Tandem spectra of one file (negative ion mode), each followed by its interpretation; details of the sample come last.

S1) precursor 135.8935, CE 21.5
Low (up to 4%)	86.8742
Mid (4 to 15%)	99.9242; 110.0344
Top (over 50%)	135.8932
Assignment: Reads as inorganic or metal-containing ion. A better scan would help confirm this. Confidence 0.78. tR 3.6 min.

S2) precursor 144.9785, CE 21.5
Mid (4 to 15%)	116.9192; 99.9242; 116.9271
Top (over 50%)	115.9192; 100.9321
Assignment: Reads as inorganic or metal-containing ion. Confidence 0.80. The spectrum may be mixed. tR 3.6 min.

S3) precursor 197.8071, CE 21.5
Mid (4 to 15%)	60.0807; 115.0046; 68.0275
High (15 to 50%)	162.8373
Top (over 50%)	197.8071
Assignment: Reads as inorganic or metal-containing ion. A better scan would help confirm this. Confidence 0.78. The spectrum may be mixed. tR 3.6 min.

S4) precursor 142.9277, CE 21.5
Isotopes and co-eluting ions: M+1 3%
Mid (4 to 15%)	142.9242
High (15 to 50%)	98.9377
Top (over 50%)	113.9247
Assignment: Reads as inorganic or metal-containing ion. A better scan would help confirm this. Confidence 0.78. tR 3.6 min.

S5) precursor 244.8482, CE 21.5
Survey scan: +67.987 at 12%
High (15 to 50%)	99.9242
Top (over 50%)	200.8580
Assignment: Reads as inorganic or metal-containing ion. A better scan would help confirm this. Confidence 0.78. tR 3.6 min.

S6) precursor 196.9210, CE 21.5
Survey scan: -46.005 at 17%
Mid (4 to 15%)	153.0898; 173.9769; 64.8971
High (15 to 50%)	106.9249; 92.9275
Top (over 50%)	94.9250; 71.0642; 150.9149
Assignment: Reads as inorganic or metal-containing ion. A better scan would help confirm this. Confidence 0.78. tR 3.6 min.

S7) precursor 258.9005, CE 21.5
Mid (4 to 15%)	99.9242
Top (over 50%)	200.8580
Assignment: Reads as inorganic or metal-containing ion. A better scan would help confirm this. Confidence 0.78. tR 3.6 min.

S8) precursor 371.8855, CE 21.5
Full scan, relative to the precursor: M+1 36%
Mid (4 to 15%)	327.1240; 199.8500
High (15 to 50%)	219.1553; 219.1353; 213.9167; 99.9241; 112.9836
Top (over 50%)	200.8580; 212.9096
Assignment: Reads as inorganic or metal-containing ion. Confidence 0.80. tR 3.6 min.

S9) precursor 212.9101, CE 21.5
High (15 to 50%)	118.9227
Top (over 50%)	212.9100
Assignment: Reads as inorganic or metal-containing ion. Confidence 0.80. tR 3.7 min.

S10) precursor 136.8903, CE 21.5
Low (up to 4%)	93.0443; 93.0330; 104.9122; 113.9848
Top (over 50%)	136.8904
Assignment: Reads as inorganic or metal-containing ion. A better scan would help confirm this. Confidence 0.77. tR 3.7 min.

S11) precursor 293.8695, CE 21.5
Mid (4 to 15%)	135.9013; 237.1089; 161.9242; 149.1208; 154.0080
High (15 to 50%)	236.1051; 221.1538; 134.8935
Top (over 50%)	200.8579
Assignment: Reads as inorganic or metal-containing ion. Confidence 0.80. tR 3.7 min.

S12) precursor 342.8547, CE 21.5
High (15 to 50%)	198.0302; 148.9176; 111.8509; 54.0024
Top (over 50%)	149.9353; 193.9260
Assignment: Reads as inorganic or metal-containing ion. Confidence 0.80. tR 3.7 min.

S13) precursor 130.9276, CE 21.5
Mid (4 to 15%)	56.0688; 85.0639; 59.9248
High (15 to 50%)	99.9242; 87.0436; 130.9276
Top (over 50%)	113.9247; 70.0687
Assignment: Reads as inorganic or metal-containing ion. Confidence 0.80. tR 3.7 min.

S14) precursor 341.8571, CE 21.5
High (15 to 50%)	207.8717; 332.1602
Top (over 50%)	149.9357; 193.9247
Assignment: Reads as inorganic or metal-containing ion. Confidence 0.65. tR 3.7 min.

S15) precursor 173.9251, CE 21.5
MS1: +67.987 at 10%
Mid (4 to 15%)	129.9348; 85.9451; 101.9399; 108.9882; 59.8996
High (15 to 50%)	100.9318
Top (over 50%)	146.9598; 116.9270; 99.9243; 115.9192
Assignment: Reads as inorganic or metal-containing ion. Confidence 0.80. tR 3.7 min.

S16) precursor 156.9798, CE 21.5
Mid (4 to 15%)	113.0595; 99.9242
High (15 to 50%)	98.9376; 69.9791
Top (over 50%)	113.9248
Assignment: Reads as inorganic or metal-containing ion. Confidence 0.80. tR 3.7 min.

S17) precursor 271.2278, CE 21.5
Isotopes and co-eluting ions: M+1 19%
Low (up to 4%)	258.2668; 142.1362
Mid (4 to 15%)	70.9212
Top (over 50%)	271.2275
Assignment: Tentative composition C16H31O3-. tR 3.7 min.

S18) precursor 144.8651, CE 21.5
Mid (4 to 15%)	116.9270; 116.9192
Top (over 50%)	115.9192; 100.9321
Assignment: Reads as inorganic or metal-containing ion. Confidence 0.80. The spectrum may be mixed. tR 3.7 min.

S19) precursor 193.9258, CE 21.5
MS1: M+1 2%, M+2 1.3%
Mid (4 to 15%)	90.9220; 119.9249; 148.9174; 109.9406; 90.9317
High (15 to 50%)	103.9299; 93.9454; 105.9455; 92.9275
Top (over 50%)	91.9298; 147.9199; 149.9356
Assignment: Reads as inorganic or metal-containing ion. Confidence 0.80. tR 3.7 min.

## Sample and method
Organism: Solanum lycopersicum
Mass spectrometer: Thermo Q Exactive Plus Orbitrap
Extract: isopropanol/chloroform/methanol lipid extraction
Method: C30 reversed phase, negative mode
Material: roots
Strain: Moneymaker
Treatment: control (no waterlogging)
Sample: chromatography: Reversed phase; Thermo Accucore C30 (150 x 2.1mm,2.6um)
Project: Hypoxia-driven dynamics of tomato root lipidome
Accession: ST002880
